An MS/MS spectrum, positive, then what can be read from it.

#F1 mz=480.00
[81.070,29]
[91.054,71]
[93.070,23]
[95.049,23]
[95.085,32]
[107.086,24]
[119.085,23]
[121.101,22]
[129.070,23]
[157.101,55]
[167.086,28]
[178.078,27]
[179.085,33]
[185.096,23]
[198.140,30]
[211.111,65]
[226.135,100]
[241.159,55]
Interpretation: Small ions: 157.101 C12H13+, 129.070 C10H9+, 121.101 C9H13+, 119.085 C9H11+, 107.086 C8H11+, 95.085 C7H11+, 95.049 C6H7O+, 93.070 C7H9+, 91.054 C7H7+, 81.070 C6H9+. Commonly read as 91.054 (benzyl or tropylium), though other structures fit. No formula scored well. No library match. Eluted at 17.6 min.

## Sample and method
Source given for the study: Water
Material: drinking water passive sampler extract
Method: in-house method, reversed-phase LC-HRMS
